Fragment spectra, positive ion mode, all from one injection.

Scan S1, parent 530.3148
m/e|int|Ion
73.0286|121|C3H5O2+
81.0700|159|C6H9+
85.0648|116|C5H9O+
87.0441|167|C4H7O2+
89.0597|584|
95.0855|148|C7H11+
107.0855|111|C8H11+
109.1009|115|C8H13+
111.0803|122|C7H11O+
126.0218|248|C2H8NO3S+
133.0858|263|
135.1169|110|C10H15+
141.0182|133|C6H5O4+
145.1011|129|C11H13+
147.1166|108|C11H15+
159.1167|134|C12H15+
161.1327|111|C12H17+
254.1977|118|
281.2256|314|C21H29+
282.2292|598|
283.2321|142|
299.2362|413|C21H31O+
300.2396|999|
301.2429|216|
317.2468|113|C21H33O2+
318.2506|261|
336.2608|154|
476.2827|260|C27H42NO4S+ loss of 3 H2O
Call: Tentative composition C27H48NO7S+. A better scan would help confirm this. Elutes at 4.3 min.

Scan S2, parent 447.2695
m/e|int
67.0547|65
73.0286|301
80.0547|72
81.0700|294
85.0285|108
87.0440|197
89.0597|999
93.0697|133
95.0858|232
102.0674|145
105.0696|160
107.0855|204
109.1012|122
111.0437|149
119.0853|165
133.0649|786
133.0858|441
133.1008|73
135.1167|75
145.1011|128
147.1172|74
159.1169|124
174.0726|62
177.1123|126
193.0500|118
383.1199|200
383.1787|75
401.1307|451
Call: Fragments with one fitting formula: 159.1169 C12H15+, 147.1172 C11H15+, 145.1011 C11H13+, 135.1167 C10H15+, 119.0853 C9H11+, 109.1012 C8H13+, 107.0855 C8H11+, 105.0696 C8H9+, 95.0858 C7H11+, 93.0697 C7H9+, 89.0597 C4H9O2+, 87.0440 C4H7O2+, 85.0285 C4H5O2+, 81.0700 C6H9+, 73.0286 C3H5O2+, 67.0547 C5H7+. Elutes at 4.3 min.

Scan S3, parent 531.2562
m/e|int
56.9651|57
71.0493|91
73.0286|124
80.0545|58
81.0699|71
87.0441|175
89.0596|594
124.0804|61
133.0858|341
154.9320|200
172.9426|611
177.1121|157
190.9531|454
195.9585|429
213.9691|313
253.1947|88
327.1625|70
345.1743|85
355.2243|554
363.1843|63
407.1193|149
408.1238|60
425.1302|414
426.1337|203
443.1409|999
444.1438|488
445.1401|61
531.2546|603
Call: C27H40NaO9+; most likely C27H40O9 as [M+Na]+. No structure assigned. Much of the strong signal is not assigned to this ion. Elutes at 4.2 min.

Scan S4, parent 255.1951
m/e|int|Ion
56.9652|265|
59.0496|441|C3H7O+
69.0702|367|C5H9+
81.0700|466|C6H9+
84.9597|461|
85.0285|308|C4H5O2+
85.0649|278|C5H9O+
88.0394|401|
93.0698|287|C7H9+
95.0855|495|C7H11+
105.0334|379|C7H5O+
107.0854|307|C8H11+
109.1012|365|C8H13+
121.1011|493|C9H13+
135.1167|250|C10H15+
158.9278|241|
163.0754|893|
176.9383|380|
177.1636|481|C13H21+ loss of C2H6O3
189.0435|282|
191.0590|523|
201.1635|199|C15H21+ loss of 3 H2O
204.9332|415|
219.1742|232|C15H23O+ loss of 2 H2O
223.1170|185|
232.9280|999|
237.1849|288|C15H25O2+ loss of H2O
250.9384|546|
Call: The ion is C15H27O3+. Elutes at 4.3 min.
Ranked candidates for C15H26O3 [M+H]+: 6-Acetoxydihydrotheaspirane, CC(=O)OC1(C)CCCC(C)(C)C12CCC(C)O2 (46%); CC(=O)OCC(C)C1CCC2C(O)CCCC12C (5%); Phellinene acid B, C=C1CC(O)CC(C)(C)C1CCC(C)CC(=O)O (4%); other (45%)

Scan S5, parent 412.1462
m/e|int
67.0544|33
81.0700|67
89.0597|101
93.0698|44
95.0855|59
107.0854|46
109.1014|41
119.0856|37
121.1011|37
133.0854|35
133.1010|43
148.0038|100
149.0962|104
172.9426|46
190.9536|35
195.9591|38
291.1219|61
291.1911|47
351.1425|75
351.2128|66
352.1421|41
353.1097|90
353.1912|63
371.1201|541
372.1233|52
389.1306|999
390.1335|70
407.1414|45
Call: Fragments with one fitting formula: 149.0962 C10H13O+, 95.0855 C7H11+, 89.0597 C4H9O2+, 81.0700 C6H9+. Elutes at 4.2 min.

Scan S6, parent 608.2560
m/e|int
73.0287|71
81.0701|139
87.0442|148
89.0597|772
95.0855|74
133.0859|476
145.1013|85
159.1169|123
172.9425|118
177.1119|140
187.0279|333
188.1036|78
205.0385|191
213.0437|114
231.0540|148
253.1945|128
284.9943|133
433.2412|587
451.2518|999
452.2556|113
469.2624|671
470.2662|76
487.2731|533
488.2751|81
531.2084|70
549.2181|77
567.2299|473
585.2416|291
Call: Fragments with one fitting formula: 159.1169 C12H15+, 145.1013 C11H13+, 95.0855 C7H11+, 89.0597 C4H9O2+, 87.0442 C4H7O2+, 81.0701 C6H9+, 73.0287 C3H5O2+. Elutes at 4.2 min.

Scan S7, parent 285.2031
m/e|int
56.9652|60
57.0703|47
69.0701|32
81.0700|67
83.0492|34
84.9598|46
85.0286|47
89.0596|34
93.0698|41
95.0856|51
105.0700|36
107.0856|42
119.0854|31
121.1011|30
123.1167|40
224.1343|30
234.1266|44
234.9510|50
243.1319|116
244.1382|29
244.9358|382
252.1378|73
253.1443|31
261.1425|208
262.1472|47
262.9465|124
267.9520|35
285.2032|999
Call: Fragments with one fitting formula: 89.0596 C4H9O2+, 85.0286 C4H5O2+, 83.0492 C5H7O+, 81.0700 C6H9+, 69.0701 C5H9+, 57.0703 C4H9+. Elutes at 4.2 min.

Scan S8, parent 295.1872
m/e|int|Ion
56.9653|18|
59.0495|15|C3H7O+
67.0544|13|
81.0700|22|C6H9+
83.0857|17|C6H11+
93.0700|17|C7H9+
95.0856|16|C7H11+
98.9754|13|
107.0855|15|C8H11+
109.1012|17|C8H13+
135.1170|11|
190.9859|13|
197.0118|13|
227.1379|13|
233.1875|367|C14H26NaO+ loss of CH2O3
234.1909|29|
235.1312|26|C12H20NaO3+ loss of C3H8O
236.1427|22|
237.1463|11|
244.1414|12|
245.1472|19|
253.1447|18|
254.1533|25|
263.1590|29|
275.1207|12|
277.1767|47|C15H26NaO3+ loss of H2O
284.1284|13|
295.1868|999|precursor
Call: Tentative composition C15H28NaO4+. Elutes at 4.3 min.

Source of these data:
Species: Homo sapiens
Mass spectrometer: Q Exactive
Study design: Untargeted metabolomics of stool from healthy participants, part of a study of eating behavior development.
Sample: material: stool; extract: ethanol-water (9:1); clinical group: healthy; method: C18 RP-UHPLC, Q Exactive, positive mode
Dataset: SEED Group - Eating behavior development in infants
Tags: Metabolomics
